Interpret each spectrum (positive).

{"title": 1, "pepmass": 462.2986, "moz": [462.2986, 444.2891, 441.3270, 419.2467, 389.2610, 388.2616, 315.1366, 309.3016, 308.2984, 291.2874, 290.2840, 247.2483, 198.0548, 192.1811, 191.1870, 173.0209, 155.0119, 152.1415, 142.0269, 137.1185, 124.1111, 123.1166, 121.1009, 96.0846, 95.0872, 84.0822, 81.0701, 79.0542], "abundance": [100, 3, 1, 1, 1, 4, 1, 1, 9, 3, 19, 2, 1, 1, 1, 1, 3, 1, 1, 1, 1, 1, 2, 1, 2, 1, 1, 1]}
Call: Likely the lipid LPE O-18:3 (C23H44NO6P, [M+H]+). (p = 0.85). Eluted at 8.1 min.
Assigned peaks: 79.0542 = C6H7+ | 81.0701 = C6H9+ | 121.1009 = C9H13+ | 123.1166 = C9H15+ | 142.0269 = C2H9NO4P+ | 173.0209 = C3H10O6P+ | 290.2840 = C20H36N+ | 388.2616 = C20H39NO4P+ loss of C3H6O2 | 444.2891 = C23H43NO5P+ loss of H2O | 462.2986 = C23H45NO6P+ (precursor)

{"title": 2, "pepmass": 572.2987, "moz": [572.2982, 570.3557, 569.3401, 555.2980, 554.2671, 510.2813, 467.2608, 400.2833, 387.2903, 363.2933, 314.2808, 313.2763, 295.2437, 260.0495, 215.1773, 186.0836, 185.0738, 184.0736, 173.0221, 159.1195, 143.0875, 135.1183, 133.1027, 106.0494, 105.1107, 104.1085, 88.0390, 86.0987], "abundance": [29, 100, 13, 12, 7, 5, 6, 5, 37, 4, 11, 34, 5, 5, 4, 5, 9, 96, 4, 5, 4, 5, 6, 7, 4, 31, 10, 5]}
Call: Best ion formula, uncertain: C28H47NO9P+. Class: Glycerophospholipids. A better scan would help confirm this. (p = 0.90). Eluted at 8.1 min.
Assigned peaks: 88.0390 = C3H6NO2+ | 106.0494 = C3H8NO3+ | 173.0221 = C3H10O6P+ | 184.0736 = C5H15NO4P+ | 295.2437 = C22H31+ | 313.2763 = C22H35N+• | 387.2903 = C25H39O3+ | 555.2980 = C28H46NO8P+• | 572.2982 = C28H47NO9P+ (precursor)

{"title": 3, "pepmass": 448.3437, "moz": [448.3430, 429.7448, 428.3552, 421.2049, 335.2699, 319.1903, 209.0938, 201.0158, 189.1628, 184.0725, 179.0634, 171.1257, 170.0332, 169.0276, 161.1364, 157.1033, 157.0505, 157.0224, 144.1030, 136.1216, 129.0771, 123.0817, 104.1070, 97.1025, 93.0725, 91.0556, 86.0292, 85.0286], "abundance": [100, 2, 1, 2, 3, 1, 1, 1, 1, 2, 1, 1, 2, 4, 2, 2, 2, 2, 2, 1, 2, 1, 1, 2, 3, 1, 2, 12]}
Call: Ion formula C27H46NO4+; adduct and structure open. A better scan would help confirm this. Eluted at 8.3 min.

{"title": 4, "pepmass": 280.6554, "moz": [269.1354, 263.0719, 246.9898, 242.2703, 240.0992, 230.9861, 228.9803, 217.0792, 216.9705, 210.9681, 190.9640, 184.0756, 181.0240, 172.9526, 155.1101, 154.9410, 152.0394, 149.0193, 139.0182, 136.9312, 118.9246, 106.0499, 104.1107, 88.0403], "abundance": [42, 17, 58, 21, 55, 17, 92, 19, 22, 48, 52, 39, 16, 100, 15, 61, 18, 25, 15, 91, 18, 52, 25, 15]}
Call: Likely inorganic or metal-containing ion. (p = 0.80). Eluted at 8.3 min.

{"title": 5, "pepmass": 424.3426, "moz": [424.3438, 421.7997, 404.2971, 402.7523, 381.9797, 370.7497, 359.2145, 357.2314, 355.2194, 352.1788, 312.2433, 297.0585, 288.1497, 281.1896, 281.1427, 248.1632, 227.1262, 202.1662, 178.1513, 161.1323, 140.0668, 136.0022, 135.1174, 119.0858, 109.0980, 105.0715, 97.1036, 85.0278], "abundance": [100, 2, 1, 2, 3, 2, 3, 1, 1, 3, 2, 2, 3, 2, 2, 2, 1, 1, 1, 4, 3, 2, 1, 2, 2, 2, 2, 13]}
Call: Best ion formula, uncertain: C25H46NO4+. Eluted at 8.3 min.

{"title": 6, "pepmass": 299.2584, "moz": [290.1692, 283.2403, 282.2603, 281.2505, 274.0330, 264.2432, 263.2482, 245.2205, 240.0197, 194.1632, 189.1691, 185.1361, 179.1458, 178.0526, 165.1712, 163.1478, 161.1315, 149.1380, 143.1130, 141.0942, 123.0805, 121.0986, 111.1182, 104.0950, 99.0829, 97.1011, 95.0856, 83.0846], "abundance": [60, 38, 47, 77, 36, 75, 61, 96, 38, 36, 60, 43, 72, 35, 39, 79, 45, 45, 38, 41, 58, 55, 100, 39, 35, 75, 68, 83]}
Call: Ion formula C18H35O3+; adduct and structure open. Some main peaks are unassigned, so the spectrum may be mixed. Eluted at 8.4 min.

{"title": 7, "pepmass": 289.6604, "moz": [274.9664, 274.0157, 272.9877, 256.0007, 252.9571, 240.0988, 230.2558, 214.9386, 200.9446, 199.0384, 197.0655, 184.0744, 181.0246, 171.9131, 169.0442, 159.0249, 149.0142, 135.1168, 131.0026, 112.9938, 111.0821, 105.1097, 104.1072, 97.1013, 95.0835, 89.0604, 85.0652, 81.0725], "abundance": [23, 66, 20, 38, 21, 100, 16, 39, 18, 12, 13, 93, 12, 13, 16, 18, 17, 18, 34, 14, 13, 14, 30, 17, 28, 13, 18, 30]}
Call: Small ions: 89.0604 C4H9O2+, 85.0652 C5H9O+. Eluted at 8.4 min.

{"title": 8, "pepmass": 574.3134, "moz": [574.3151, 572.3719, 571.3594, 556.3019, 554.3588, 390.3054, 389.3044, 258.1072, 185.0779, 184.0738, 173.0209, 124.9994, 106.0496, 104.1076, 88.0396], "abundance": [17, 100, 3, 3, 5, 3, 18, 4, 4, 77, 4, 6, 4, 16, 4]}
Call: Ion formula C28H49NO9P+; adduct and structure open. Eluted at 8.5 min.

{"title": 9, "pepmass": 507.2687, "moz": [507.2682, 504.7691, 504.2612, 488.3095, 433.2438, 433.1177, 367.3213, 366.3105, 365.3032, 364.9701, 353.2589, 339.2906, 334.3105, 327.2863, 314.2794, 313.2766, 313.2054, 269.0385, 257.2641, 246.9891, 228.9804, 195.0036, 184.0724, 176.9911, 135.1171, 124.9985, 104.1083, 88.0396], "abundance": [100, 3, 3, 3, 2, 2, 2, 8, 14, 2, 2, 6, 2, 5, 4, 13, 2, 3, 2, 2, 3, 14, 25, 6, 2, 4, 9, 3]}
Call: Small ions: 135.1171 C10H15+, 88.0396 C3H6NO2+. Eluted at 8.5 min.

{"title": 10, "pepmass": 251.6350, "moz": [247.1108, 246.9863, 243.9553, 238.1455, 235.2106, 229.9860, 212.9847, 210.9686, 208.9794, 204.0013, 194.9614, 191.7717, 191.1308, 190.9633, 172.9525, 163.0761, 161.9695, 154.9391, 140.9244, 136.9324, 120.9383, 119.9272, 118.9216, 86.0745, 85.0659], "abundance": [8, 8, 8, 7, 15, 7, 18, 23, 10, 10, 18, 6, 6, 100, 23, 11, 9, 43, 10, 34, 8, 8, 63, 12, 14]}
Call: Likely inorganic or metal-containing ion. (p = 0.80). Eluted at 8.6 min.

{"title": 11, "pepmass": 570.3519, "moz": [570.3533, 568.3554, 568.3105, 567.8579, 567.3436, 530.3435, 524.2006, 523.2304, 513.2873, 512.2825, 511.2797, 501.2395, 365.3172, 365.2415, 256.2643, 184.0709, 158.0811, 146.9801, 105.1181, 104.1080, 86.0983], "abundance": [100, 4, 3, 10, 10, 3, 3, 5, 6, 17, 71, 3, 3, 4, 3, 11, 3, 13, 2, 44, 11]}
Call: Likely formula C28H54NO7P ([M+Na]+, ion C28H54NNaO7P+). Class: Glycerophospholipids. (p = 0.93). Eluted at 8.6 min.
Assigned peaks: 104.1080 = C5H14NO+ | 158.0811 = C7H12NO3+ | 256.2643 = C16H34NO+ | 511.2797 = C25H45NaO7P+ loss of C3H9N | 570.3533 = C28H54NNaO7P+ (precursor)

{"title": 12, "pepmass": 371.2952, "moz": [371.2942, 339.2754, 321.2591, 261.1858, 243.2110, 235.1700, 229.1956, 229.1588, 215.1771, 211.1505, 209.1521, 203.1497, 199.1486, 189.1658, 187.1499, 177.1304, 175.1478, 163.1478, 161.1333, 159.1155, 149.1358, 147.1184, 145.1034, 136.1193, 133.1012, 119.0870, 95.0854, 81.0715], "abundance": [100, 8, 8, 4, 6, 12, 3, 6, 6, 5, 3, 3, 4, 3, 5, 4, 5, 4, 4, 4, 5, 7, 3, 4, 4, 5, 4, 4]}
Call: Ion formula C25H39O2+; adduct and structure open. A better scan would help confirm this. Eluted at 8.7 min.

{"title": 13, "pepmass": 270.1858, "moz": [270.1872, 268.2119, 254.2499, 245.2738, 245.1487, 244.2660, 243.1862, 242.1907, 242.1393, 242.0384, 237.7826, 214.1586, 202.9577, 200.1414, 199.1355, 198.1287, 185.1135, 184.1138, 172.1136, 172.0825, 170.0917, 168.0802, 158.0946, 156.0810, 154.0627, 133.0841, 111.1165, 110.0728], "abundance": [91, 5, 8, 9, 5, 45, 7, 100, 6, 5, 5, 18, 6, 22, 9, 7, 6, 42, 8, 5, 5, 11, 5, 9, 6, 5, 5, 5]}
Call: Ion formula C18H24NO+; adduct and structure open. A better scan would help confirm this. Eluted at 8.7 min.

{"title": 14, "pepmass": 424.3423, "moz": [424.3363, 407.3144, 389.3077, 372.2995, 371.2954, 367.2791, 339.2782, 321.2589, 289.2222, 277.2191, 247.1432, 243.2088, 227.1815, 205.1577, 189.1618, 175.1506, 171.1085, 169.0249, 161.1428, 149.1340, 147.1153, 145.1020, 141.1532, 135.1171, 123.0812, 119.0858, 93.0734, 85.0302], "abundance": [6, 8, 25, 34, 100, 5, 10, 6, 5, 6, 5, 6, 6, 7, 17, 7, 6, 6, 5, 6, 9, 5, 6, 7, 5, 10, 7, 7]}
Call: Likely formula C25H42O4 ([M+NH4]+, ion C25H46NO4+). Class: Steroids and steroid derivatives. (p = 0.76). Eluted at 8.7 min.
Assigned peaks: 119.0858 = C9H11+ | 123.0812 = C8H11O+ | 135.1171 = C10H15+ | 145.1020 = C11H13+ | 321.2589 = C24H33+ | 371.2954 = C25H39O2+ loss of 2 H2O + NH3
Ranked candidates for C25H42O4 [M+NH4]+: Methyl Deoxycholate, COC(=O)CCC(C)C1CCC2C3CCC4CC(O)CCC4(C)C3CC(O)C12C: 23% | COC(=O)CCC(C)C1CCC2C3C(O)CC4CC(O)CCC4(C)C3CCC12C: 13% | other: 64%

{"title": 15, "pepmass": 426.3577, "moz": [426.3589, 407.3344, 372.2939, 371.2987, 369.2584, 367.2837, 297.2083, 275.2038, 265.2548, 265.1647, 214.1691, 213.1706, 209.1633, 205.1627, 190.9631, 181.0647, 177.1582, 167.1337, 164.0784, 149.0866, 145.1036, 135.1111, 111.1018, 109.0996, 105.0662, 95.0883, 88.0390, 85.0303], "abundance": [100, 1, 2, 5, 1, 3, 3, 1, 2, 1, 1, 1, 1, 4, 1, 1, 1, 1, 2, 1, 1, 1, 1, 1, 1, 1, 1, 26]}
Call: Ion formula C25H48NO4+; adduct and structure open. Eluted at 8.8 min.

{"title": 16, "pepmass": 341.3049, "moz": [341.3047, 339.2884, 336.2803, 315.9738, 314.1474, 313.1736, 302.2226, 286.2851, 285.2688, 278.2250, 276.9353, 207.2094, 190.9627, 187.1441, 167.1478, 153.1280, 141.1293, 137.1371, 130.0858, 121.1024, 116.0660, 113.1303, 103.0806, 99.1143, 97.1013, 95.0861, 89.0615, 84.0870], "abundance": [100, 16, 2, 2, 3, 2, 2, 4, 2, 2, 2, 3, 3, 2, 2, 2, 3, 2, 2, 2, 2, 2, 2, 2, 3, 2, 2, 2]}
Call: Best ion formula, uncertain: C21H41O3+. A better scan would help confirm this. Eluted at 8.8 min.

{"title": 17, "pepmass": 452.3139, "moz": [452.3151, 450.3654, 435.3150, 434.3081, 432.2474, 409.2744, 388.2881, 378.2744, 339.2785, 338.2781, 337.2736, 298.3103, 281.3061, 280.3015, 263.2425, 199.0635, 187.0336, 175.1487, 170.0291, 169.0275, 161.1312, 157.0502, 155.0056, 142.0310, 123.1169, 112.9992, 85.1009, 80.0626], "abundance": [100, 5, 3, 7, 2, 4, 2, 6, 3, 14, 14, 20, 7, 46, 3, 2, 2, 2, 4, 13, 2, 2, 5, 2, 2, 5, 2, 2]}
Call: Best ion formula, uncertain: C22H47NO6P+. This spectrum alone may not be enough to confirm it. (p = 0.72). Eluted at 8.8 min.
Assigned peaks: 112.9992 = CH6O4P+ | 123.1169 = C9H15+ | 169.0275 = C4H10O5P+ | 175.1487 = C13H19+ | 280.3015 = C19H38N+ | 298.3103 = C19H40NO+ | 337.2736 = C21H37O3+ | 452.3151 = C22H47NO6P+ (precursor)

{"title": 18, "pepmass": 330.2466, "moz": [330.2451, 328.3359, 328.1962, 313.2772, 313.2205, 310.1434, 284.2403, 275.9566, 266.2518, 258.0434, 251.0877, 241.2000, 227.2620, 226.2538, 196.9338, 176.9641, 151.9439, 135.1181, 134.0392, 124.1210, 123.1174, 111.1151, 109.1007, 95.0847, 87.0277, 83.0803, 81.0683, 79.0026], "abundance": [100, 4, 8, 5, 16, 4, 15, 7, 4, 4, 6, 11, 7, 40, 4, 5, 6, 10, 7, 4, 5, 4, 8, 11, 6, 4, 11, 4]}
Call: Best ion formula, uncertain: C18H36NO2S+. (p = 0.62). Eluted at 8.8 min.
Assigned peaks: 109.1007 = C8H13+ | 123.1174 = C9H15+ | 135.1181 = C10H15+ | 226.2538 = C15H32N+ | 241.2000 = C15H29S+ loss of C3H7NO2 | 313.2205 = C18H33O2S+ loss of NH3 | 330.2451 = C18H36NO2S+ (precursor)

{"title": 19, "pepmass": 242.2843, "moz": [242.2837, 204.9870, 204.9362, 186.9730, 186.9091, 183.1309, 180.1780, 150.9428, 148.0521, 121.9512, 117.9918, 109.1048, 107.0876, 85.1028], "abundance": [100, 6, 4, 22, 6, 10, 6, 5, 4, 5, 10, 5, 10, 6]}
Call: Best ion formula, uncertain: C16H36N+. Eluted at 8.8 min.

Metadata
Species: Mus musculus
MS platform: Bruker impact HD (Q-TOF)
Preparation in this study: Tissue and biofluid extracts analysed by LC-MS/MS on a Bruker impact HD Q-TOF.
Run details: material: colon; treatment: saline (vehicle control); time: embryonic day 17.5
Dataset: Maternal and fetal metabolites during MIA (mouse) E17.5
